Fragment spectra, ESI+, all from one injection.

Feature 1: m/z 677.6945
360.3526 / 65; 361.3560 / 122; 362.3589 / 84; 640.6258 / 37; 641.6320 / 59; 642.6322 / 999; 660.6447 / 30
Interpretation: Reads as inorganic or metal-containing ion. Confidence 0.80. RT 9.3 min.

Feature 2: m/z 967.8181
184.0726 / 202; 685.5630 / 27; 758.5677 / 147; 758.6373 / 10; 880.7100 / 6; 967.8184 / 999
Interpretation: Best ion formula, uncertain: C57H112N2O7P+. RT 9.2 min.
Fragment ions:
  967.8184 C57H112N2O7P+ (precursor)
  758.6373 C44H89NO6P+
  685.5630 C39H78N2O5P+
  184.0726 C5H15NO4P+

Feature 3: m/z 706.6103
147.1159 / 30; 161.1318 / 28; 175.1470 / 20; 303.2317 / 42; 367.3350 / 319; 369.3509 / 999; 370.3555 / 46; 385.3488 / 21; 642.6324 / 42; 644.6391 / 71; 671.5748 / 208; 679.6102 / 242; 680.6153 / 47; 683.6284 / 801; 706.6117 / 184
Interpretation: Likely the lipid CE 20:4;O (C47H76O3, [M+NH4]+). Confidence 0.86. RT 9.3 min.
Fragment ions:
  706.6117 C47H80NO3+ (precursor)
  671.5748 C47H75O2+ (loss of H2O + NH3)
  369.3509 C27H45+
  367.3350 C27H43+
  303.2317 C20H31O2+

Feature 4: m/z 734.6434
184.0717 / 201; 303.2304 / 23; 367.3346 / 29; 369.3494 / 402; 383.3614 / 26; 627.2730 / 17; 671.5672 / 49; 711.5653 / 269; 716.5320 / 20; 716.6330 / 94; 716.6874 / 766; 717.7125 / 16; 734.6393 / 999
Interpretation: Best ion formula, uncertain: C49H84NO3+. A better scan would help confirm this. RT 9.3 min.

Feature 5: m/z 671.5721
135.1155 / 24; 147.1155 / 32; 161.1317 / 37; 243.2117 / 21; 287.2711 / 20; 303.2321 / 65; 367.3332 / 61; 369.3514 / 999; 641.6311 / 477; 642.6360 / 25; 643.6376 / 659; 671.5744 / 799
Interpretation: A weak lead: CE 20:5, C47H74O2, [M+H]+. RT 9.3 min.

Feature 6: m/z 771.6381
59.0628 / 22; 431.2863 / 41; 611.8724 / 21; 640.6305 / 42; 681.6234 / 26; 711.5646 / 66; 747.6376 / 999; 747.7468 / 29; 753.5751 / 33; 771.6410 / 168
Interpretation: Best ion formula, uncertain: C51H83N2O3+. Another ion of the same compound would help confirm this. RT 9.3 min.

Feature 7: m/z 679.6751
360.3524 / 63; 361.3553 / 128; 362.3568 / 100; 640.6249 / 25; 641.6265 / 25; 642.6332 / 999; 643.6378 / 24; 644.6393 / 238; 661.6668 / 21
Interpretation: Reads as inorganic or metal-containing ion. Confidence 0.80. RT 9.3 min.

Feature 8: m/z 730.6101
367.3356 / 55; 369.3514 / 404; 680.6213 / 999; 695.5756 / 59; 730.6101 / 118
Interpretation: Best ion formula, uncertain: C49H80NO3+. A better scan would help confirm this. Some main peaks are unassigned, so the spectrum may be mixed. RT 9.2 min.

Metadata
Source: Mus musculus
Preparation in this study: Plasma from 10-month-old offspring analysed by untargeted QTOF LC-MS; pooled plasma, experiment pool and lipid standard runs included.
Treatment: maternal Mediterranean diet plus BPA
Time: 10 months
Material: plasma
Study: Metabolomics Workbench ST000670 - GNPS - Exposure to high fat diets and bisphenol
